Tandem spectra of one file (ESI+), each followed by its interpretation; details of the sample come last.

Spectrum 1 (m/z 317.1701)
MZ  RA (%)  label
70.0652  20.1  C4H8N+
84.0809  19.8  C5H10N+
110.0712  5.5
114.0662  27.1
116.0706  4.3
129.1021  5.5  C6H13N2O+
137.1071  4.4  C8H13N2+
169.9858  19.5
227.1387  55.7  C11H19N2O3+
228.1426  5.1
271.0765  4.4
272.1248  10.3  C13H20O6+•
299.0726  10.9
317.1709  100.0  C14H25N2O6+ (precursor)
What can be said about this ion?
Tentative composition C14H25N2O6+. This ion alone may not settle the call. Estimated probability 0.67. Eluted at 0.3 min.

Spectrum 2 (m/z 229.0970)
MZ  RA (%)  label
56.0733  4.5
70.0654  7.2  C4H8N+
126.8824  5.6
183.0913  98.0  C12H11N2+
229.0971  100.0  C13H13N2O2+ (precursor)
Identity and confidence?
Ion C13H13N2O2+, likely [M+H]+ of C13H12N2O2; structure open. Estimated probability 0.89. Eluted at 2.2 min.

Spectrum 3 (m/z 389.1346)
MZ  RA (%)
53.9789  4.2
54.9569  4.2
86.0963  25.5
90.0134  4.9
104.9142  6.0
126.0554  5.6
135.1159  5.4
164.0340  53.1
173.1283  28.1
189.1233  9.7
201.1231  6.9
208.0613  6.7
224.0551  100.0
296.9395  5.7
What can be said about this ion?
By mass alone: 173.1283 C8H17N2O2+, 135.1159 C10H15+, 126.0554 C6H8NO2+, 86.0963 C5H12N+. Tentative formulas, best first: C19H21N2O7+ 0.20; C14H26N2NaO7S+ 0.13. Eluted at 2.6 min.

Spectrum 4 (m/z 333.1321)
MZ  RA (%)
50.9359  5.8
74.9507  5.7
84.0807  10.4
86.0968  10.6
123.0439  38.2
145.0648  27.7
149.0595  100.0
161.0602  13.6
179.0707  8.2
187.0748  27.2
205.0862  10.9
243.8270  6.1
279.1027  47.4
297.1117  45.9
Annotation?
Mass differences fit 2 H2O to 297.1117, C6H10O4 to 187.0748. By mass alone: 123.0439 C7H7O2+, 86.0968 C5H12N+, 84.0807 C5H10N+. Tentative formulas, best first: C10H27N2O6P2+ 0.12. Eluted at 2.6 min.

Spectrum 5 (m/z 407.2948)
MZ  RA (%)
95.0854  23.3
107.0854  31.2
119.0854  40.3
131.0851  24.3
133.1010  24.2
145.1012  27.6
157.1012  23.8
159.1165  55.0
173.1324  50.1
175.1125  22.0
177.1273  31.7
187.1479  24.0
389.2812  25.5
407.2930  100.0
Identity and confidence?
Tentative formulas, best first: C28H39O2+ 0.88. Under C28H39O2+: fragment formulas: 187.1479 C14H19+, 177.1273 C12H17O+, 173.1324 C13H17+, 159.1165 C12H15+, 157.1012 C12H13+, 145.1012 C11H13+, 133.1010 C10H13+, 131.0851 C10H11+, 119.0854 C9H11+, 107.0854 C8H11+, 95.0854 C7H11+. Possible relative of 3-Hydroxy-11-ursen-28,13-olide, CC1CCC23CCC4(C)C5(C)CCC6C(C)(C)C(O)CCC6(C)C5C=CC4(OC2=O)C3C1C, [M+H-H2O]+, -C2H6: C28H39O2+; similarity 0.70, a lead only. Eluted at 4.2 min.

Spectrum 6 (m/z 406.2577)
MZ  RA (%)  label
70.0410  6.6
81.0700  12.6  C6H9+
96.0443  100.0  C5H6NO+
97.1163  6.7
107.0852  8.0  C8H11+
109.1008  12.7  C8H13+
147.0808  7.1  C10H11O+
169.1000  6.5  C13H13+
197.1333  7.0
199.1471  8.4  C15H19+
278.2988  7.7
367.1418  8.3
369.2398  8.6
406.2585  81.1  C23H36NO5+ (precursor)
Annotation?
The ion is C23H36NO5+. This scan alone may not settle the call. Estimated probability 0.96. Eluted at 4.5 min.

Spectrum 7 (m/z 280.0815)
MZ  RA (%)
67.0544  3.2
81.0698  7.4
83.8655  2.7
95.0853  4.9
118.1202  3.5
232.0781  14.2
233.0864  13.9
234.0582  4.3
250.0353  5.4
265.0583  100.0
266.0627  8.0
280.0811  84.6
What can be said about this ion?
Tentative formulas, best first: C13H14NO6+ 0.71; C14H18NOS2+ 0.28. If right, neutral C13H13NO6, [M+H]+. Under C13H14NO6+: main product ions: 250.0353 C11H8NO6+, 95.0853 C7H11+, 81.0698 C6H9+. Eluted at 5.6 min.

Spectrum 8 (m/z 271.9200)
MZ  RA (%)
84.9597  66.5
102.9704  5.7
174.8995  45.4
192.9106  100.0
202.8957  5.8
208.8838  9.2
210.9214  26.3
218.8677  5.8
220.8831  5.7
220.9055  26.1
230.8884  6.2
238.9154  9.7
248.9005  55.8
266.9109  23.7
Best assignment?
Likely inorganic or metal-containing ion. Estimated probability 0.80. Eluted at 11.9 min.

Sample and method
Sample origin: Rattus norvegicus
Acquired on: Q Exactive
Extract: 50% MeOH
Method: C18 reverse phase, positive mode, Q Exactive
Material: cecum
Setting: site MI
Project: CMI - SEED - Cecum Metabolomics
